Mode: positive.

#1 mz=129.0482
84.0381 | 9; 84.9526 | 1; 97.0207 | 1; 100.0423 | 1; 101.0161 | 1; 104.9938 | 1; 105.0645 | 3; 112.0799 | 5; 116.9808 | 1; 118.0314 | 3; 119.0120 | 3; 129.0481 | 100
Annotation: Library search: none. No formula scored well. Neutral losses: C2H4 to 101.0161, CH4O to 97.0207. It comes off at 16 s.

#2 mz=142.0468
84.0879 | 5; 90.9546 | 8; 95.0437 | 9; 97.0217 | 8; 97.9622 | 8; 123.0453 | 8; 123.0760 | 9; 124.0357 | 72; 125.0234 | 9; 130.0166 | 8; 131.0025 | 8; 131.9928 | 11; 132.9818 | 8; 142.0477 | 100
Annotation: Ion formula probably C4H9NNaO3+. This ion alone may not settle the call. It comes off at 19 s.

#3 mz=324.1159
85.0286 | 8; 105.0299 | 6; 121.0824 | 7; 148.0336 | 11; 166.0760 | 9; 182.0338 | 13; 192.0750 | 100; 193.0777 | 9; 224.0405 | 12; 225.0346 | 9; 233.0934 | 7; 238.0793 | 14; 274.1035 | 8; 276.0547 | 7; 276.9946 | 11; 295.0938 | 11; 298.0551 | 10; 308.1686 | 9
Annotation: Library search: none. No formula scored well. Neutral losses: C5H8O4 to 192.0750. Small ions: 85.0286 C4H5O2+. It comes off at 39 s.

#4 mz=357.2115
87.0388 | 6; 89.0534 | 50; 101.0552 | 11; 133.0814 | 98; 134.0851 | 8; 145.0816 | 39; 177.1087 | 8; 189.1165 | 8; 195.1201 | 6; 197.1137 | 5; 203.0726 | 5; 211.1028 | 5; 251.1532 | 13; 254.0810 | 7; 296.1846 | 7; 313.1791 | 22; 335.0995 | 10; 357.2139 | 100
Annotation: Ion formula probably C15H33O9+. This ion alone may not settle the call. Some main peaks are unassigned, so the spectrum may be mixed. It comes off at 136 s.

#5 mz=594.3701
87.0425 | 6 <C4H7O2+>; 89.0539 | 18; 101.0575 | 6; 133.0814 | 50; 145.0844 | 9 <C7H13O3+>; 177.1098 | 26 <C8H17O4+>; 181.0440 | 7; 189.1085 | 10; 215.1243 | 5; 233.1375 | 16 <C11H21O5+>; 267.1562 | 6 <C15H23O4+>; 277.0686 | 5 <C14H13O6+>; 283.1519 | 6 <C15H23O5+>; 337.1036 | 6; 353.1974 | 8; 577.3427 | 100 <C25H53O14+ loss of NH3>; 578.3467 | 28; 594.3691 | 92 <C25H56NO14+ precursor>
Annotation: Ion formula probably C25H56NO14+. This ion alone may not settle the call. It comes off at 153 s.

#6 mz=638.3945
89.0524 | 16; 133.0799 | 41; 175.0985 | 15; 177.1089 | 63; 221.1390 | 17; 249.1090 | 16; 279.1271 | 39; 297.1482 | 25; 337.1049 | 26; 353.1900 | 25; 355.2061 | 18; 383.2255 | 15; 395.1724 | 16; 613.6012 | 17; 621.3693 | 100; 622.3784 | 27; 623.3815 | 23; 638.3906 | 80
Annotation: Ion formula probably C27H60NO15+. This scan alone may not settle the call. It comes off at 156 s.

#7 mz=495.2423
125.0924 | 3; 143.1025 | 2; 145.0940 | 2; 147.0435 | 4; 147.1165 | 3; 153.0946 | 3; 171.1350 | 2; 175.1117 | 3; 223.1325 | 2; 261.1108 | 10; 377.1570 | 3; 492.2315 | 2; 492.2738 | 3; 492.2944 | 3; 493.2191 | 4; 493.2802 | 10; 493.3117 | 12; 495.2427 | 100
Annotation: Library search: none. No formula scored well. Neutral losses: C12H20O10 to 171.1350. Small ions: 147.1165 C11H15+. It comes off at 219 s.

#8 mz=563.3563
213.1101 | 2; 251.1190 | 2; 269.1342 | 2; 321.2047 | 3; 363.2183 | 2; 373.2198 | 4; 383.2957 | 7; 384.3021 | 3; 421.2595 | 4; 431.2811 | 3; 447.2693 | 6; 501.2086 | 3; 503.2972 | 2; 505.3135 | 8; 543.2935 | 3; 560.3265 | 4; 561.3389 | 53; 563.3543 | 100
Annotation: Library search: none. Candidate ion formulas, none certain: C32H51O8+, score 0.40. Neutral losses: C6H12O6 to 383.2957. It comes off at 229 s.

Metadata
Organism or sample type: Homo sapiens
MS platform: maXis
Sample: material: skin; clinical group: healthy
Dataset: DrugMetabolism
Keywords: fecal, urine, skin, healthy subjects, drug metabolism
